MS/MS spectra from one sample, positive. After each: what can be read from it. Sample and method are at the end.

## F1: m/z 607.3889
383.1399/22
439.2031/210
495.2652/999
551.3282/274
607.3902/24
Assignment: C38H56O4P+; most likely C38H55O4P as [M+H]+. No structure assigned. Estimated probability 0.88. Eluted at 56.0 min.
Structure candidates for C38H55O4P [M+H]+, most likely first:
  CC(C)(C)c1ccc(OP(=O)(Oc2ccc(C(C)(C)C)cc2C(C)(C)C)Oc2ccc(C(C)(C)C)cc2C(C)(C)C)cc1 (in silico) (16%)
  (2-tert-butylphenyl) bis(2,4-ditert-butylphenyl) phosphate, CC(C)(C)c1ccc(OP(=O)(Oc2ccccc2C(C)(C)C)Oc2ccc(C(C)(C)C)cc2C(C)(C)C)c(C(C)(C)C)c1 (4%)
  not listed (80%)
Assigned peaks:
  607.3902 C38H56O4P+ precursor
  551.3282 C34H48O4P+ (loss of C4H8)
  495.2652 C30H40O4P+
  439.2031 C26H32O4P+

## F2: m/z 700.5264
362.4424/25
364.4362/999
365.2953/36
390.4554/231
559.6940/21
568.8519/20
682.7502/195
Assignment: Best ion formula, uncertain: C39H75NO7P+. A better scan would help confirm this. Some main peaks are unassigned, so the spectrum may be mixed. Eluted at 57.4 min.

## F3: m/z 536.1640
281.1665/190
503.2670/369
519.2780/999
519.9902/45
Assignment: Reads as siloxane background ion. A better scan would help confirm this. Estimated probability 0.93. Eluted at 56.0 min.

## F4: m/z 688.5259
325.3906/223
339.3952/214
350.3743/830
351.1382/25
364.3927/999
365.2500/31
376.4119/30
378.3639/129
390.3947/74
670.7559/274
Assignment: Tentatively PE-NMe(16:0/16:0), CCCCCCCCCCCCCCCC(=O)OCC(COP(=O)(O)OCCNC)OC(=O)CCCCCCCCCCCCCCC or a related isomer (C38H76NO8P, [M+H-H2O]+). Some main peaks are unassigned, so the spectrum may be mixed. Eluted at 57.1 min.

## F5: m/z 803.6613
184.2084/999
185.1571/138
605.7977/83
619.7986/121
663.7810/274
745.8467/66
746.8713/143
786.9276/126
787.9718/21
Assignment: Best ion formula, uncertain: C45H92N2O7P+. A better scan would help confirm this. Some main peaks are unassigned, so the spectrum may be mixed. Eluted at 57.3 min.

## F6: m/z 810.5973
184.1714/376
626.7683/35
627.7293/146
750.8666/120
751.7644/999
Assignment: Best ion formula, uncertain: C46H85NO8P+. Some main peaks are unassigned, so the spectrum may be mixed. Eluted at 56.5 min.

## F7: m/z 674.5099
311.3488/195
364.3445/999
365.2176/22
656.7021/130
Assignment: Best ion formula, uncertain: C37H73NO7P+. A better scan would help confirm this. Some main peaks are unassigned, so the spectrum may be mixed. Eluted at 56.4 min.

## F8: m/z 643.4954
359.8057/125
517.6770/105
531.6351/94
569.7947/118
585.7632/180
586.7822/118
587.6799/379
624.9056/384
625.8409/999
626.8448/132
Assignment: Best ion formula, uncertain: C40H67O6+. A better scan would help confirm this. Eluted at 57.9 min.

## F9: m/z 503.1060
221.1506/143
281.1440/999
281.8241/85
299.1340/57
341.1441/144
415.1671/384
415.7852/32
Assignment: Reads as siloxane background ion. A better scan would help confirm this. Estimated probability 0.93. Eluted at 56.1 min.

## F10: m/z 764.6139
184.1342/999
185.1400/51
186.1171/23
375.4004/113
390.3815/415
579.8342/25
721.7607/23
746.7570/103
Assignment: Best ion formula, uncertain: C42H87NO8P+. Estimated probability 0.51. Eluted at 57.7 min.
Assigned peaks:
  375.4004 C27H51+
  184.1342 C10H18NO2+

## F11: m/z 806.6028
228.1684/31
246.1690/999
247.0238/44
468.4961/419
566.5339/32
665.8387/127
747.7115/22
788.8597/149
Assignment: Tentatively the lipid PE 42:4 (C47H86NO8P, [M+H-H2O]+). A better scan would help confirm this. Estimated probability 0.70. Eluted at 57.8 min.
Assigned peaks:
  246.1690 C12H24NO4+

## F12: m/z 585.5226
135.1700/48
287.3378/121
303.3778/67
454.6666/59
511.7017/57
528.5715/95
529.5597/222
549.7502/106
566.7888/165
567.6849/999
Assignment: Best ion formula, uncertain: C39H69O3+. Another ion of the same compound would help confirm this. Some main peaks are unassigned, so the spectrum may be mixed. Eluted at 56.9 min.

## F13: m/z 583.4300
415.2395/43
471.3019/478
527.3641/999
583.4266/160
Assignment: C37H60O3P+; most likely C37H59O3P as [M+H]+. No structure assigned. Class: Benzene and substituted derivatives. Estimated probability 0.81. Eluted at 57.4 min.
Structure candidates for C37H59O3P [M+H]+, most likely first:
  CCCCC(CC)COP1Oc2c(cc(C(C)(C)C)cc2C(C)(C)C)Cc2cc(C(C)(C)C)cc(C(C)(C)C)c2O1 (9%)
  CCCCCCCCOP1Oc2c(cc(C(C)(C)C)cc2C(C)(C)C)Cc2cc(C(C)(C)C)cc(C(C)(C)C)c2O1 (9%)
  CCCCCCCCOc1c(C(C)(C)C)cc(C(C)(C)C)c2c1Cc1cc(C(C)(C)C)cc(C(C)(C)C)c1OPO2 (3%)
  not listed (79%)
Assigned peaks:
  583.4266 C37H60O3P+ precursor
  527.3641 C33H52O3P+ (loss of C4H8)
  471.3019 C29H44O3P+
  415.2395 C25H36O3P+

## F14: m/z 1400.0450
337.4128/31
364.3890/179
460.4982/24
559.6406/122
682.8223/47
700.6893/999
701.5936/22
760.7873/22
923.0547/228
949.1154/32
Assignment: Best ion formula, uncertain: C78H149N2O14P2+. Another ion of the same compound would help confirm this. Some main peaks are unassigned, so the spectrum may be mixed. Eluted at 56.6 min.

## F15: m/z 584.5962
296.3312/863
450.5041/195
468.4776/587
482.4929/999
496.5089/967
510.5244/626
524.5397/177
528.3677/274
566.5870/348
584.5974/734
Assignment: Best ion formula, uncertain: C37H78NO3+. Estimated probability 0.64. Eluted at 57.3 min.
Assigned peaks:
  584.5974 C37H78NO3+ precursor
  566.5870 C37H76NO2+ (loss of H2O)
  524.5397 C34H70NO2+ (loss of C3H8O)
  510.5244 C33H68NO2+ (loss of C4H10O)
  496.5089 C32H66NO2+ (loss of C5H12O)
  482.4929 C31H64NO2+
  468.4776 C30H62NO2+
  450.5041 C31H64N+
  296.3312 C20H42N+

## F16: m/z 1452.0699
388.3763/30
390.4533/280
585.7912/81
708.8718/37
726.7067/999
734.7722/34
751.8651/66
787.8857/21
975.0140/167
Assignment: Best ion formula, uncertain: C82H153N2O14P2+. Another ion of the same compound would help confirm this. Some main peaks are unassigned, so the spectrum may be mixed. Eluted at 57.0 min.

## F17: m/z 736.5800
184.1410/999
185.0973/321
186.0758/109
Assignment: Best ion formula, uncertain: C40H83NO8P+. A better scan would help confirm this. Some main peaks are unassigned, so the spectrum may be mixed. Eluted at 55.9 min.

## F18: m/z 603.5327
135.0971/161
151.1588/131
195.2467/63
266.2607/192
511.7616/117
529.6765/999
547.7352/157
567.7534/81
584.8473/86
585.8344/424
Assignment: Ion formula C39H71O4+; adduct and structure open. A better scan would help confirm this. Eluted at 56.9 min.

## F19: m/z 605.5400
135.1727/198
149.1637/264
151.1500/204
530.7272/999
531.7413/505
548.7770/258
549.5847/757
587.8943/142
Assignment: Best ion formula, uncertain: C39H71O4+. The selected precursor is its M+2 isotope peak. Eluted at 57.1 min.

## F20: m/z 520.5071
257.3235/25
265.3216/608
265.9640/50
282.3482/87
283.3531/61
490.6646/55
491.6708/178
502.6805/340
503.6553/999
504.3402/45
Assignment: Ion formula C34H66NO2+; adduct and structure open. A better scan would help confirm this. Some main peaks are unassigned, so the spectrum may be mixed. Eluted at 56.6 min.

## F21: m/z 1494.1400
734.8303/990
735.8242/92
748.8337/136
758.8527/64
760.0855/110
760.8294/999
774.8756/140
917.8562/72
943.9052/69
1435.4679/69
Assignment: Best ion formula, uncertain: C80H164N2NaO16P2+. Another ion of the same compound would help confirm this. Some main peaks are unassigned, so the spectrum may be mixed. Eluted at 55.8 min.

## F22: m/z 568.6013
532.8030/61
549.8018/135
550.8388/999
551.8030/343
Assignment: Best ion formula, uncertain: C37H78NO2+. A better scan would help confirm this. Eluted at 57.3 min.

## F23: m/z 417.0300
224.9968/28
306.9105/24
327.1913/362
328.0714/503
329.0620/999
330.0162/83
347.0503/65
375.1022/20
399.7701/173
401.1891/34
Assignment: Reads as inorganic or metal-containing ion. A better scan would help confirm this. Estimated probability 0.75. Eluted at 56.2 min.

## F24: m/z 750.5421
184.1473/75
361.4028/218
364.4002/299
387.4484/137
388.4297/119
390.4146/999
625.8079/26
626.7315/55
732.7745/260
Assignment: Best ion formula, uncertain: C43H77NO7P+. Some main peaks are unassigned, so the spectrum may be mixed. Eluted at 56.4 min.

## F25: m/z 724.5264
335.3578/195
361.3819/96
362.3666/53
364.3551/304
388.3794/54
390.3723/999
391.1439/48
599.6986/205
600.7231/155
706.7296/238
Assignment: Tentatively the lipid PE 36:3 (C41H76NO8P, [M+H-H2O]+). Estimated probability 0.51. Eluted at 56.0 min.
Assigned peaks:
  390.3723 C26H48NO+
  388.3794 C23H50NO3+
  364.3551 C24H46NO+
  361.3819 C26H49+

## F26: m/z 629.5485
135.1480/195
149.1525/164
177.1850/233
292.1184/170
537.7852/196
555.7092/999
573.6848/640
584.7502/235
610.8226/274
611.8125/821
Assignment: Ion formula C41H73O4+; adduct and structure open. A better scan would help confirm this. Eluted at 57.7 min.

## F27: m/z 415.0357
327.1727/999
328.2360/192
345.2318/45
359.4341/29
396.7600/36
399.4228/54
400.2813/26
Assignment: Reads as inorganic or metal-containing ion. A better scan would help confirm this. Estimated probability 0.78. Eluted at 56.1 min.

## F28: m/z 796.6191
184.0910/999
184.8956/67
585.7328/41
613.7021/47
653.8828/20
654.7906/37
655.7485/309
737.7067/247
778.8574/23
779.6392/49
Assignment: Best ion formula, uncertain: C46H87NO7P+. A better scan would help confirm this. Some main peaks are unassigned, so the spectrum may be mixed. Eluted at 57.5 min.

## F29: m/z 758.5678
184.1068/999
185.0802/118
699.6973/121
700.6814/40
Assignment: Best ion formula, uncertain: C42H81NO8P+. A better scan would help confirm this. Some main peaks are unassigned, so the spectrum may be mixed. Eluted at 55.7 min.

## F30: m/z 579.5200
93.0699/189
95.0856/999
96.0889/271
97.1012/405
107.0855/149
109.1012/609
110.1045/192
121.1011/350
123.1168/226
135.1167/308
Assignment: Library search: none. Formula: undetermined. By mass alone: 135.1167 C10H15+, 123.1168 C9H15+, 121.1011 C9H13+, 109.1012 C8H13+, 107.0855 C8H11+, 97.1012 C7H13+, 95.0856 C7H11+, 93.0699 C7H9+. Eluted at 56.8 min.

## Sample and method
Source: Homo sapiens
Acquired on: LTQ Orbitrap Velos
Material: primary human airway epithelial cells
Treatment: icMERS-CoV infection
Time: 24 h
Method: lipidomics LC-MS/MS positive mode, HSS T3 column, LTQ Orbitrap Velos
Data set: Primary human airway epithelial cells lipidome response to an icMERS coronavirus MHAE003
